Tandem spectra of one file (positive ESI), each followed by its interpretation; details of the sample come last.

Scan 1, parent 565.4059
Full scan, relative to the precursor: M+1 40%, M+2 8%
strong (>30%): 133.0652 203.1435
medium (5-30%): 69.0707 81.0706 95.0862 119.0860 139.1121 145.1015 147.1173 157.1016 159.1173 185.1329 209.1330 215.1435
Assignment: Likely Canthaxanthin (Euglenanone), CC(C=CC=C(C)C=CC1=C(C)C(=O)CCC1(C)C)=CC=CC=C(C)C=CC=C(C)C=CC1=C(C)C(=O)CCC1(C)C (C40H52O2, [M+H]+). Class: Prenol lipids. Elutes at 380 s. Collision energy 27.5.
Candidates for C40H52O2 [M+H]+, with the chance of each: Canthaxanthin (Euglenanone), CC(C=CC=C(C)C=CC1=C(C)C(=O)CCC1(C)C)=CC=CC=C(C)C=CC=C(C)C=CC1=C(C)C(=O)CCC1(C)C (0.73); CC(C=CC=C(C)C=CC1=CC(=O)C(C)CC1(C)C)=CC=CC=C(C)C=CC=C(C)C=CC1=C(C)C(=O)CCC1(C)C (0.05); CC(C=CC=C(C)C=CC1=C(C)C(=O)CCC1(C)C)=CC=CC=C(C)C=CC=C(C)C=CC1C=C(C)C(=O)CC1(C)C (0.03); other (0.19)

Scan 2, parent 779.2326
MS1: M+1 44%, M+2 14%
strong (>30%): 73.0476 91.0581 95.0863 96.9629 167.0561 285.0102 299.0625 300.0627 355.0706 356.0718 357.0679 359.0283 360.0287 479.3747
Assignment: Small ions: 95.0863 C7H11+. Elutes at 426 s. Collision energy 27.5.

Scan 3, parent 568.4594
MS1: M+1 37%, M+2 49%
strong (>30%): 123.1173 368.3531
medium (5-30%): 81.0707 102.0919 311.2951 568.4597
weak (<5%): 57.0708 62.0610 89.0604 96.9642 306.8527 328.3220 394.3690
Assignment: Assigned ions: 102.0919 C5H12NO+, 81.0707 C6H9+, 62.0610 C2H8NO+. Ion C33H62NO6+, likely [M+H]+ of C33H61NO6; structure open. Elutes at 428 s. Collision energy 27.5.

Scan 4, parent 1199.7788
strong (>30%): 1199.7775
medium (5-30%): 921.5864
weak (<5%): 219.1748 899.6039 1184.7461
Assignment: Assigned ions: 899.6039 C54H84NaO9+, 219.1748 C15H23O+. Tentative composition C73H108NaO12+. Elutes at 519 s. Collision energy 27.5.

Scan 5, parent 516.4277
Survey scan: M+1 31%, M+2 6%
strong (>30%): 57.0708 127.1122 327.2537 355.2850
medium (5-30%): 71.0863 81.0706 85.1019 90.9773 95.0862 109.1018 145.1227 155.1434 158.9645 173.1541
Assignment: The ion is C29H58NO6+. Elutes at 536 s. Collision energy 27.5.

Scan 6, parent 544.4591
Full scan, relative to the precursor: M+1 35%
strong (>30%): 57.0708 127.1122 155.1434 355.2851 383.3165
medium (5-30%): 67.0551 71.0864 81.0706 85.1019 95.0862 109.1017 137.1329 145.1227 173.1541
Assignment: Assigned ions: 155.1434 C10H19O+, 127.1122 C8H15O+, 95.0862 C7H11+, 81.0706 C6H9+, 71.0864 C5H11+, 57.0708 C4H9+. The ion is C31H62NO6+. Class: Glycerolipids. Elutes at 555 s. Collision energy 27.5.

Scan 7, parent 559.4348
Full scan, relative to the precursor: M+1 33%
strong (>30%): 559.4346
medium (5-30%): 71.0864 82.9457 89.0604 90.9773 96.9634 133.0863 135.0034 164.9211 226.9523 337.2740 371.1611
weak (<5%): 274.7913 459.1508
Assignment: Tentative composition C33H60NaO5+. Another ion of the same compound would help confirm this. Elutes at 567 s. Collision energy 27.5.

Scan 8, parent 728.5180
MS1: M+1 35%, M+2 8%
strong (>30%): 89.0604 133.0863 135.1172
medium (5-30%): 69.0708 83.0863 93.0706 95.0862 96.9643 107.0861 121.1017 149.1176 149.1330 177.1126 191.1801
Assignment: Tentative composition C36H74NO13+. The call may need more than this one scan. Elutes at 588 s. Collision energy 27.5.
Candidates for C36H70O13 [M+NH4]+, with the chance of each: CCCCCCCCCC(=O)OCCOCCOCCOCCOCCOCCOCCOCCOCCOCCOC(=O)CCCCC (0.12); CCCCC(CC)C(=O)OCCOCCOCCOCCOCCOCCOCCOCCOCCOCCOC(=O)C(CC)CCCC (0.08); CCCCCCCC(=O)OCCOCCOCCOCCOCCOCCOCCOCCOCCOCCOC(=O)C(CC)CCCC (0.04); other (0.76)

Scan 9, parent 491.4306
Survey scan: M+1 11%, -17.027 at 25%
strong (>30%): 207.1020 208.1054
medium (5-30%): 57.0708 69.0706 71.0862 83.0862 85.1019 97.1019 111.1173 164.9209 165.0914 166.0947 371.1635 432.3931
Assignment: [M+NH4]+ of C31H52O3: alpha-TOCHOPHERYL ACETATE, CC(=O)Oc1c(C)c(C)c2c(c1C)CCC(C)(CCCC(C)CCCC(C)CCCC(C)C)O2, or an isomer much like it. Class: Prenol lipids. The selected precursor is its M+1 isotope peak. Elutes at 618 s. Collision energy 27.5.

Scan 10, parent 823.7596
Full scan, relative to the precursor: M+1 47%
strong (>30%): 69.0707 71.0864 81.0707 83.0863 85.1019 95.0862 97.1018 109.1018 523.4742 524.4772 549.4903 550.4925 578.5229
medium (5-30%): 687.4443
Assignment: Tentative composition C51H100NO6+. The selected precursor is its M+1 isotope peak. Elutes at 645 s. Collision energy 27.5.

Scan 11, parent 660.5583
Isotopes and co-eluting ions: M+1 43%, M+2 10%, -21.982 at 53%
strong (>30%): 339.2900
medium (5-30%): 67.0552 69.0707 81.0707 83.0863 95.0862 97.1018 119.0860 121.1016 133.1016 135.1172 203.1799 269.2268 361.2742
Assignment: Main product ions: 203.1799 C15H23+, 119.0860 C9H11+, 95.0862 C7H11+, 83.0863 C6H11+, 81.0707 C6H9+, 67.0552 C5H7+. The ion is C41H74NO5+. Elutes at 710 s. Collision energy 27.5.

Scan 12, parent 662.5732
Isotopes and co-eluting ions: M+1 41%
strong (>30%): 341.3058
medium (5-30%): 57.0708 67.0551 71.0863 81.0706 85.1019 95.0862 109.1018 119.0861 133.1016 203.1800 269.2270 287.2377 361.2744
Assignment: Tentative composition C41H76NO5+. Elutes at 803 s. Collision energy 27.5.

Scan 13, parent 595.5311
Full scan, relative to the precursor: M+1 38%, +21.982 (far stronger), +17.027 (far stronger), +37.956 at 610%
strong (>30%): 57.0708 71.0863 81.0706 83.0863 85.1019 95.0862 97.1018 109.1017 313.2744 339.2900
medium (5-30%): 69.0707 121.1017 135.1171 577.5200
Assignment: Assigned ions: 109.1017 C8H13+, 95.0862 C7H11+, 83.0863 C6H11+, 81.0706 C6H9+, 71.0863 C5H11+, 57.0708 C4H9+. The ion is C37H71O5+. Class: Glycerolipids. Elutes at 813 s. Collision energy 27.5.

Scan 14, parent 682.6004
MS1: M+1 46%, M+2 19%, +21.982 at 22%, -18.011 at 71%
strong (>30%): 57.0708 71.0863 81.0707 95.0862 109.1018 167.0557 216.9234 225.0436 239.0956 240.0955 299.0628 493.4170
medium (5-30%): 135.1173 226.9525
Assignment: Tentative composition C41H80NO6+. The call may need more than this one scan. Elutes at 816 s. Collision energy 27.5.

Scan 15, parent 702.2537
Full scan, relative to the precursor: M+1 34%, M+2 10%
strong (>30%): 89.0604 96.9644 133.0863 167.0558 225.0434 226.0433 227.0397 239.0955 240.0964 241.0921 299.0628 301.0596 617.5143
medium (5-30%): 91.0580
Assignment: Small ions: 133.0863 C6H13O3+, 89.0604 C4H9O2+. Elutes at 823 s. Collision energy 27.5.

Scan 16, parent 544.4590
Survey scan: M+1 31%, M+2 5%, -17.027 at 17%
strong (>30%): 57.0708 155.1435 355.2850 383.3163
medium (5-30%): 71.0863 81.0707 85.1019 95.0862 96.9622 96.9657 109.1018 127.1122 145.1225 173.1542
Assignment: The ion is C31H62NO6+. Class: Glycerolipids. Elutes at 829 s. Collision energy 27.5.

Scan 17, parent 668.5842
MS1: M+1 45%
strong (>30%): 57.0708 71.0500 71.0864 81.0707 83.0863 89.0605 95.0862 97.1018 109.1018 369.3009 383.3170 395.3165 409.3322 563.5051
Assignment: The ion is C40H78NO6+. Class: Glycerolipids. Elutes at 884 s. Collision energy 27.5.

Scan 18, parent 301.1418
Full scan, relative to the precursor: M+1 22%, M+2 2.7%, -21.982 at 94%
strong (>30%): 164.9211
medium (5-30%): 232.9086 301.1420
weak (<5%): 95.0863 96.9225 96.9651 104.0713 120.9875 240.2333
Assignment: The ion is C16H22NaO4+. Another ion of the same compound would help confirm this. Much of the strong signal is not assigned to this ion. Elutes at 914 s. Collision energy 27.5.

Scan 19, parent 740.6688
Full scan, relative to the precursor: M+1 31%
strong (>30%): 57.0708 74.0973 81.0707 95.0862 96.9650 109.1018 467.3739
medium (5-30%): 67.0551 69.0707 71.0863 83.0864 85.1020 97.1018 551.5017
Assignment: Small ions: 109.1018 C8H13+, 95.0862 C7H11+, 74.0973 C4H12N+. Candidate ion formulas, none certain: C47H86N3O3+ (71% of fragment height). Elutes at 966 s. Collision energy 27.5.

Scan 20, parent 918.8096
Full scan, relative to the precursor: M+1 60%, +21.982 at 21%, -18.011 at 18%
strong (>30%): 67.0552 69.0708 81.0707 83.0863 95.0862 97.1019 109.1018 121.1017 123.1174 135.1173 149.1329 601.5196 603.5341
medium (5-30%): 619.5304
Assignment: Fragment formulas: 109.1018 C8H13+, 95.0862 C7H11+, 81.0707 C6H9+. Tentative composition C57H108NO7+. Elutes at 980 s. Collision energy 27.5.

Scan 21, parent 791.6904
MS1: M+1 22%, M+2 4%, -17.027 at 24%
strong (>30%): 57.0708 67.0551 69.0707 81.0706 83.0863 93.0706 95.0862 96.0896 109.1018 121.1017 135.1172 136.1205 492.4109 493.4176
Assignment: Tentative composition C48H91N2O6+. Another ion of the same compound would help confirm this. Elutes at 989 s. Collision energy 27.5.

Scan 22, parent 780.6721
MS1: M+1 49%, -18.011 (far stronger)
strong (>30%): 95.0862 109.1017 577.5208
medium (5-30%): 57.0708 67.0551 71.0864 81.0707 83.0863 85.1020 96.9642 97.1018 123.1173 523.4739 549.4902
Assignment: Tentative composition C47H90NO7+. Another ion of the same compound would help confirm this. Elutes at 990 s. Collision energy 27.5.

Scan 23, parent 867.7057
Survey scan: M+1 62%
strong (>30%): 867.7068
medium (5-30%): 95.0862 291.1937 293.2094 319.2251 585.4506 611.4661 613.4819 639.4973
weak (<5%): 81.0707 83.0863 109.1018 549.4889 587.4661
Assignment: The ion is C53H96NaO7+. Class: Glycerolipids. Elutes at 993 s. Collision energy 27.5.

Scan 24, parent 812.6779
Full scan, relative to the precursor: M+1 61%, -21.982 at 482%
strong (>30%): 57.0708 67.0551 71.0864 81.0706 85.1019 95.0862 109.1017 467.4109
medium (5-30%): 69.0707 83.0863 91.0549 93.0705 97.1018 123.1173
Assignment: Tentative composition C51H90NO6+. Elutes at 998 s. Collision energy 27.5.

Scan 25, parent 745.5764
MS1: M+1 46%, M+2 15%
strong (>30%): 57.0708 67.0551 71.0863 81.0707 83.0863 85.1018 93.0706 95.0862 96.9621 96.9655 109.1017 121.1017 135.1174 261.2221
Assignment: Tentative composition C44H82KO6+. Elutes at 1009 s. Collision energy 27.5.

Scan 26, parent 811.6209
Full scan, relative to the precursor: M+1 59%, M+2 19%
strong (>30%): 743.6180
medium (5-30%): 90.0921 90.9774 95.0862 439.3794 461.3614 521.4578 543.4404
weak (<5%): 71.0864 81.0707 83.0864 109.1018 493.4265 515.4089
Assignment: The ion is C49H88KO6+. Another ion of the same compound would help confirm this. Elutes at 1034 s. Collision energy 27.5.

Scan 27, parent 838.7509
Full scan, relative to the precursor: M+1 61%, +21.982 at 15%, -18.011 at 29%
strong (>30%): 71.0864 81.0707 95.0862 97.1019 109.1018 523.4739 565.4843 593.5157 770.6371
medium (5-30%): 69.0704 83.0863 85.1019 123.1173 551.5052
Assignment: Assigned ions: 565.4843 C35H65O5+, 523.4739 C33H63O4+. Tentative composition C51H100NO7+. Elutes at 1035 s. Collision energy 27.5.

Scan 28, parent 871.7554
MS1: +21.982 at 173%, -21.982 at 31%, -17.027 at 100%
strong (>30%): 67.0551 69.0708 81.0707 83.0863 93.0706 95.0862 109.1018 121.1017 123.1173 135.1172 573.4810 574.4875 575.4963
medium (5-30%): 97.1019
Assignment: Tentative composition C54H99N2O6+. Another ion of the same compound would help confirm this. Elutes at 1060 s. Collision energy 27.5.

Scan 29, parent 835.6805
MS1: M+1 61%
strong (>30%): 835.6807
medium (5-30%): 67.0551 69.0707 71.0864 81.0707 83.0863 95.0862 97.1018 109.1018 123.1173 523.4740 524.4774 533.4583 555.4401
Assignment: Assigned ions: 95.0862 C7H11+, 81.0707 C6H9+. The ion is C52H92NaO6+. Class: Glycerolipids. Elutes at 1076 s. Collision energy 27.5.

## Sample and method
Species: Homo sapiens
Instrument: Thermo Q Exactive Orbitrap
This injection: extract: hexane phase (neutral lipids); material: adipose tissue; clinical group: healthy; sample source: Abdominal WAT; extraction phase: HEX
Title: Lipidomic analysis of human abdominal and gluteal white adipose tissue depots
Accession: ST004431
